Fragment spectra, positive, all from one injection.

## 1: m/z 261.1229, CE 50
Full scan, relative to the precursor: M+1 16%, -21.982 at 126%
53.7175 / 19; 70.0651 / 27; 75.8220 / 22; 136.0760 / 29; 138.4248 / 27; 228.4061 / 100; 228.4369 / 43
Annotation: Ion formula C14H17N2O3+; adduct and structure open. A better scan would help confirm this. Much of the strong signal is not assigned to this ion. Observed at 19.7 min.

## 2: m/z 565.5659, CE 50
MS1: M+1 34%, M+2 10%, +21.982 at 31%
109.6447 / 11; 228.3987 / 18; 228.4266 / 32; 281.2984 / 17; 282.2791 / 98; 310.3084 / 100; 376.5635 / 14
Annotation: Ion formula C36H73N2O2+; adduct and structure open. A better scan would help confirm this. Observed at 19.8 min.

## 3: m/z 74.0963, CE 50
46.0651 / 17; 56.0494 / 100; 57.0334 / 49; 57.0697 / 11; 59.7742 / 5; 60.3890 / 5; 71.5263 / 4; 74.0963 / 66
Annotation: C4H12N+; most likely C4H11N as [M+H]+. No structure assigned. The spectrum may be mixed. Observed at 19.7 min.

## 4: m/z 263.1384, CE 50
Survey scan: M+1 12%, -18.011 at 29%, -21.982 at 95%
70.0650 / 100 (C4H8N+); 86.0966 / 5 (C5H12N+); 106.0394 / 5; 182.1463 / 4
Annotation: C14H19N2O3+; most likely C14H18N2O3 as [M+H]+. No structure assigned. A better scan would help confirm this. Observed at 19.7 min.
Candidates for C14H18N2O3 [M+H]+, with the chance of each: Prolylyphenylalanine, O=C(O)C(Cc1ccccc1)NC(=O)C1CCCN1: 0.10; not listed: 0.90

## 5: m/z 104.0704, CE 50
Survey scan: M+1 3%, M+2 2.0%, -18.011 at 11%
56.0494 / 100 (C3H6N+ (CH4O2 lost)); 58.0651 / 9 (C3H8N+ (CH2O2 lost)); 60.0805 / 5 (C3H10N+ (CO2 lost)); 61.0105 / 61; 87.0441 / 9 (C4H7O2+ (NH3 lost)); 104.0708 / 8 (C4H10NO2+ (precursor))
Annotation: C4H10NO2+; most likely C4H9NO2 as [M+H]+. No structure assigned. Observed at 19.8 min.
Candidates for C4H9NO2 [M+H]+, with the chance of each: (3-aminooxetan-3-yl)methanol, NC1(CO)COC1: 0.11; not listed: 0.89

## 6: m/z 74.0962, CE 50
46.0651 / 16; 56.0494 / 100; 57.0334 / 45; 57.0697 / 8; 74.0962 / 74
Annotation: C4H12N+; most likely C4H11N as [M+H]+. No structure assigned. The spectrum may be mixed. Observed at 19.6 min.

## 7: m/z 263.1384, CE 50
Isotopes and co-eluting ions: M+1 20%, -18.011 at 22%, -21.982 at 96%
51.1740 / 4; 61.8150 / 5; 70.0650 / 100 (C4H8N+); 86.0965 / 7 (C5H12N+); 122.7549 / 4; 124.5723 / 4; 228.4261 / 21
Annotation: C14H19N2O3+; most likely C14H18N2O3 as [M+H]+. No structure assigned. Observed at 19.7 min.

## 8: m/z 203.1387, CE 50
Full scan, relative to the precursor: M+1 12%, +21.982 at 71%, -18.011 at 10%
53.5205 / 36; 79.4071 / 35; 86.0965 / 100 (C5H12N+)
Annotation: C9H19N2O3+; most likely C9H18N2O3 as [M+H]+. No structure assigned. Likely class: Carboxylic acids and derivatives. A better scan would help confirm this. Observed at 19.7 min.
Candidates for C9H18N2O3 [M+H]+, with the chance of each: Ala-Leu, CC(C)CC(NC(=O)C(C)N)C(=O)O: 0.48; Ala-Ile, CCC(C)C(NC(=O)C(C)N)C(=O)O: 0.09; not listed: 0.43

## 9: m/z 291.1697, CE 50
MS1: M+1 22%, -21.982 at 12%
62.8006 / 9; 98.0604 / 12 (C5H8NO+); 98.0962 / 100 (C6H12N+); 228.4058 / 32
Annotation: C16H23N2O3+; most likely C16H22N2O3 as [M+H]+. No structure assigned. Likely class: Benzene and substituted derivatives. Observed at 19.7 min.
Candidates for C16H22N2O3 [M+H]+, with the chance of each: ethyl piperidinoacetylaminobenzoate, CCOC(=O)c1ccc(NC(=O)CN2CCCCC2)cc1: 0.42; not listed: 0.58

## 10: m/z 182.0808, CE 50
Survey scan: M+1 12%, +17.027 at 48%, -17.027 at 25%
69.1688 / 46; 77.4900 / 48; 119.0497 / 58 (C8H7O+ (CH5NO2 lost)); 123.0441 / 85 (C7H7O2+ (C2H5NO lost)); 136.0757 / 100 (C8H10NO+ (CH2O2 lost)); 158.5612 / 58
Annotation: Tentatively Tyrosine, NC(Cc1ccc(O)cc1)C(=O)O or a related isomer (C9H11NO3, [M+H]+). Observed at 19.8 min.
Candidates for C9H11NO3 [M+H]+, with the chance of each: Tyrosine, NC(Cc1ccc(O)cc1)C(=O)O: 0.43; o-Tyrosine, NC(Cc1ccccc1O)C(=O)O: 0.09; 3-Hydroxyphenylalanine, NC(Cc1cccc(O)c1)C(=O)O: 0.07; not listed: 0.41

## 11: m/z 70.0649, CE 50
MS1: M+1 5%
43.0542 / 1 (C3H7+ (HCN lost)); 68.0494 / 1; 70.0650 / 100 (C4H8N+ (precursor))
Annotation: Ion formula C4H8N+; adduct and structure open. Observed at 19.7 min.

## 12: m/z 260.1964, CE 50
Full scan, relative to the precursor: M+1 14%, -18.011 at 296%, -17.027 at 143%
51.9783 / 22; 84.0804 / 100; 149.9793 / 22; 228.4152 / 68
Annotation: Tentative composition C12H26N3O3+. Much of the strong signal is not assigned to this ion. Observed at 19.7 min.

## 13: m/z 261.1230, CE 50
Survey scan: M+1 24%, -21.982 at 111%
57.0508 / 71; 70.0653 / 90 (C4H8N+); 120.0811 / 80 (C8H10N+); 136.0755 / 100 (C8H10NO+)
Annotation: C14H17N2O3+; most likely C14H16N2O3 as [M+H]+. No structure assigned. Likely class: Carboxylic acids and derivatives. Observed at 19.8 min.
Candidates for C14H16N2O3 [M+H]+, with the chance of each: cyclo(tyrosyl-prolyl), O=C1NC(Cc2ccc(O)cc2)C(=O)N2CCCC12: 0.43; not listed: 0.57

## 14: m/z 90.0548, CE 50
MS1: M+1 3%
44.0494 / 100 (C2H6N+ (CH2O2 lost)); 58.0915 / 1; 62.1575 / 2; 90.0550 / 6 (C3H8NO2+ (precursor))
Annotation: C3H8NO2+; most likely C3H7NO2 as [M+H]+. No structure assigned. A better scan would help confirm this. Observed at 19.6 min.
Candidates for C3H7NO2 [M+H]+, with the chance of each: Alanine, CC(N)C(=O)O: 0.31; not listed: 0.69

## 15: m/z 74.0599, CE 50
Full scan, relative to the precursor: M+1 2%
46.0651 / 10 (C2H8N+ (CO lost)); 56.0494 / 77 (C3H6N+ (H2O lost)); 57.0334 / 39 (C3H5O+ (NH3 lost)); 57.0698 / 8; 64.0108 / 4; 69.4044 / 3; 69.4746 / 3; 70.4645 / 4; 72.2969 / 3; 74.0599 / 100 (C3H8NO+ (precursor))
Annotation: C3H8NO+; most likely C3H7NO as [M+H]+. No structure assigned. Observed at 19.6 min.
Candidates for C3H7NO [M+H]+, with the chance of each: Aminoacetone, CC(=O)CN: 0.39; Propanamide, CCC(N)=O: 0.09; 2-aminoprop-2-en-1-ol, C=C(N)CO: 0.03; not listed: 0.49

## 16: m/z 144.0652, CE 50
55.0541 / 12 (C4H7+ (C2H3NO3 lost)); 70.0650 / 35 (C4H8N+ (C2H2O3 lost)); 72.0808 / 14 (C4H10N+ (C2O3 lost)); 98.0601 / 59 (C5H8NO+ (CH2O2 lost)); 98.0964 / 100
Annotation: C6H10NO3+; most likely C6H9NO3 as [M+H]+. No structure assigned. The spectrum may be mixed. Observed at 19.7 min.

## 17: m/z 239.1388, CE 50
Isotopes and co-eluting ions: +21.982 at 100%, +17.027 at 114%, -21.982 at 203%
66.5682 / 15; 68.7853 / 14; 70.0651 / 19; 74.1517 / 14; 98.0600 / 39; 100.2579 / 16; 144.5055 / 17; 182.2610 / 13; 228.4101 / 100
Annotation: Ion formula C12H19N2O3+; adduct and structure open. Much of the strong signal is not assigned to this ion. Observed at 19.7 min.

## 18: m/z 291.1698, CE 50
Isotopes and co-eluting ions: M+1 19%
50.8010 / 8; 59.0211 / 9; 98.0964 / 100 (C6H12N+); 228.4176 / 63
Annotation: C16H23N2O3+; most likely C16H22N2O3 as [M+H]+. No structure assigned. Observed at 19.8 min.
Candidates for C16H22N2O3 [M+H]+, with the chance of each: ethyl piperidinoacetylaminobenzoate, CCOC(=O)c1ccc(NC(=O)CN2CCCCC2)cc1: 0.15; not listed: 0.85

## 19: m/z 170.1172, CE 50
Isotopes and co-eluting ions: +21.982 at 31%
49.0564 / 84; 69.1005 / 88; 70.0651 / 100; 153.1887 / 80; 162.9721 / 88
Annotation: C9H16NO2+; most likely C9H15NO2 as [M+H]+. No structure assigned. Much of the strong signal is not assigned to this ion. Observed at 19.7 min.

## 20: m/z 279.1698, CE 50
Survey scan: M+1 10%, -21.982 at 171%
52.6501 / 23; 70.0651 / 25 (C4H8N+); 73.8194 / 20; 86.0966 / 42 (C5H12N+); 120.0809 / 100 (C8H10N+); 228.4166 / 70
Annotation: Tentatively H-Ile-Phe, CCC(C)C(N)C(=O)NC(Cc1ccccc1)C(=O)O or a related isomer (C15H22N2O3, [M+H]+). Likely class: Carboxylic acids and derivatives. Observed at 19.7 min.
Candidates for C15H22N2O3 [M+H]+, with the chance of each: H-Ile-Phe, CCC(C)C(N)C(=O)NC(Cc1ccccc1)C(=O)O: 0.05; H-Leu-Phe-OH, CC(C)CC(N)C(=O)NC(Cc1ccccc1)C(=O)O: 0.04; CNC(C(=O)NC(Cc1ccccc1)C(=O)O)C(C)C (in silico): 0.04; H-Phe-Leu-OH, CC(C)CC(NC(=O)C(N)Cc1ccccc1)C(=O)O: 0.04; not listed: 0.83

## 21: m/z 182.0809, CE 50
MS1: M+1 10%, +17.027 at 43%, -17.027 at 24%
53.5968 / 41; 64.5120 / 46; 87.1644 / 47; 119.0488 / 42 (C8H7O+ (CH5NO2 lost)); 123.0441 / 73 (C7H7O2+ (C2H5NO lost)); 136.0758 / 100 (C8H10NO+ (CH2O2 lost)); 176.4899 / 44
Annotation: Tentatively Tyrosine, NC(Cc1ccc(O)cc1)C(=O)O or a related isomer (C9H11NO3, [M+H]+). Observed at 19.7 min.
Candidates for C9H11NO3 [M+H]+, with the chance of each: Tyrosine, NC(Cc1ccc(O)cc1)C(=O)O: 0.43; o-Tyrosine, NC(Cc1ccccc1O)C(=O)O: 0.08; Adrenalone, CNCC(=O)c1ccc(O)c(O)c1: 0.04; not listed: 0.45

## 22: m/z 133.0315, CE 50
44.9792 / 28 (CHS+ (C4H8O2 lost)); 53.0387 / 10 (C4H5+ (CH4O2S lost)); 57.0334 / 11 (C3H5O+ (C2H4OS lost)); 58.9949 / 13 (C2H3S+ (C3H6O2 lost)); 61.0106 / 76 (C2H5S+ (C3H4O2 lost)); 74.9901 / 10 (C2H3OS+ (C3H6O lost)); 85.0283 / 10 (C4H5O2+ (CH4S lost)); 87.0262 / 100 (C4H7S+ (CH2O2 lost)); 87.0993 / 29; 133.0314 / 36 (C5H9O2S+ (precursor))
Annotation: C5H9O2S+; most likely C5H8O2S as [M+H]+. No structure assigned. The spectrum may be mixed. Observed at 19.7 min.
Candidates for C5H8O2S [M+H]+, with the chance of each: 3-methylsulfanyloxolan-2-one, CSC1CCOC1=O: 0.19; not listed: 0.81

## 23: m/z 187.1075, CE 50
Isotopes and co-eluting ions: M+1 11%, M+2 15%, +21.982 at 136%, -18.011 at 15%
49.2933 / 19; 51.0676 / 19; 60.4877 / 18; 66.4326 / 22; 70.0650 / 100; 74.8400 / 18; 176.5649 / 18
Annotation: Ion formula C8H15N2O3+; adduct and structure open. A better scan would help confirm this. Much of the strong signal is not assigned to this ion. Observed at 19.7 min.

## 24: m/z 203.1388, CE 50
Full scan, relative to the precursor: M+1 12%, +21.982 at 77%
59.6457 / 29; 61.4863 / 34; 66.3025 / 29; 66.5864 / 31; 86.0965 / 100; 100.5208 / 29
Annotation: Ion formula C9H19N2O3+; adduct and structure open. A better scan would help confirm this. Much of the strong signal is not assigned to this ion. Observed at 19.7 min.

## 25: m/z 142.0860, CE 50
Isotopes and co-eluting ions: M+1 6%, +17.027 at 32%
45.3764 / 10; 46.8253 / 11; 47.1524 / 9; 58.6755 / 11; 70.0649 / 100 (C4H8N+ (C3H4O2 lost)); 79.3964 / 11; 96.0809 / 50 (C6H10N+ (CH2O2 lost)); 142.0860 / 75 (C7H12NO2+ (precursor))
Annotation: Ion formula C7H12NO2+; adduct and structure open. Observed at 19.6 min.
Candidates for C7H11NO2 [M+H]+, with the chance of each: CC1OC(=O)C2CCCN12: 0.18; not listed: 0.82

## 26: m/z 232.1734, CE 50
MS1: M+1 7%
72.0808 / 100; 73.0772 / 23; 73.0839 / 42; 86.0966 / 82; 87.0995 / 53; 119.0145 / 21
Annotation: Tentatively ValylIsoleucine, CCC(C)C(NC(=O)C(N)C(C)C)C(=O)O or a related isomer (C11H22N2O3, [M+H]+). Likely class: Carboxylic acids and derivatives. What was isolated is the M+1 isotope of that ion. Observed at 19.8 min.

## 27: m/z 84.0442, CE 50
40.3301 / 10; 45.4583 / 9; 56.0493 / 84 (C3H6N+ (CO lost)); 57.3946 / 10; 61.5228 / 8; 84.0443 / 100 (C4H6NO+ (precursor))
Annotation: Ion formula C4H6NO+; adduct and structure open. A better scan would help confirm this. The spectrum may be mixed. Observed at 19.7 min.

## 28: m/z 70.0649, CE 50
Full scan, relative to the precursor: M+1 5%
41.0385 / 1 (C3H5+ (CH3N lost)); 43.0541 / 1 (C3H7+ (HCN lost)); 68.0493 / 1; 70.0650 / 100 (C4H8N+ (precursor))
Annotation: Ion formula C4H8N+; adduct and structure open. Observed at 19.6 min.

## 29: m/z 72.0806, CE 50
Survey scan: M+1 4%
40.1376 / 1; 41.4101 / 1; 42.0338 / 1; 52.9170 / 1; 53.0385 / 2; 55.0541 / 91 (C4H7+ (NH3 lost)); 57.0572 / 13; 72.0807 / 100 (C4H10N+ (precursor))
Annotation: Ion formula C4H10N+; adduct and structure open. Observed at 19.7 min.

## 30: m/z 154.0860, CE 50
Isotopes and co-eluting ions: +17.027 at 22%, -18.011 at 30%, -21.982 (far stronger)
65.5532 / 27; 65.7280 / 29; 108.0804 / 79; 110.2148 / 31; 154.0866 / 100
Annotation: Ion formula C8H12NO2+; adduct and structure open. A better scan would help confirm this. Observed at 19.8 min.

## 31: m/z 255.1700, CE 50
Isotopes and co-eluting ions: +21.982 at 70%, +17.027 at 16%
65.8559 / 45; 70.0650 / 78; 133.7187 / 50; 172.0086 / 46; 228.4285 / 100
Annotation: Ion formula C13H23N2O3+; adduct and structure open. A better scan would help confirm this. Much of the strong signal is not assigned to this ion. Observed at 19.7 min.

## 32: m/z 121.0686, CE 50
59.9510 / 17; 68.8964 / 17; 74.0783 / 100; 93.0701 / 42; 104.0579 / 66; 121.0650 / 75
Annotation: Ion formula C4H10NO3+; adduct and structure open. What was isolated is the M+1 isotope of that ion. The spectrum may be mixed. Observed at 19.7 min.

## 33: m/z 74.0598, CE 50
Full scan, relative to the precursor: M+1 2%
46.0652 / 7 (C2H8N+ (CO lost)); 46.8612 / 4; 49.1644 / 4; 49.5574 / 4; 56.0494 / 69 (C3H6N+ (H2O lost)); 57.0333 / 39 (C3H5O+ (NH3 lost)); 57.0698 / 7; 58.5554 / 3; 66.3477 / 4; 74.0599 / 100 (C3H8NO+ (precursor))
Annotation: C3H8NO+; most likely C3H7NO as [M+H]+. No structure assigned. Observed at 19.7 min.
Candidates for C3H7NO [M+H]+, with the chance of each: Aminoacetone, CC(=O)CN: 0.39; Propanamide, CCC(N)=O: 0.09; 2-aminoprop-2-en-1-ol, C=C(N)CO: 0.03; not listed: 0.49

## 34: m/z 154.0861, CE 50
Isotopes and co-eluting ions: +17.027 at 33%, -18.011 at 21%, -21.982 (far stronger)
88.9226 / 23; 108.0808 / 42 (C7H10N+ (CH2O2 lost)); 142.9007 / 18; 154.0857 / 100 (C8H12NO2+ (precursor))
Annotation: C8H12NO2+; most likely C8H11NO2 as [M+H]+. No structure assigned. Observed at 19.7 min.

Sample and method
Species: Escherichia coli
MS platform: Thermo Orbitrap Exploris 240
Strain: clinical isolate
Time: 0 h
Material: culture supernatant
Dose: 4x MIC
Dataset: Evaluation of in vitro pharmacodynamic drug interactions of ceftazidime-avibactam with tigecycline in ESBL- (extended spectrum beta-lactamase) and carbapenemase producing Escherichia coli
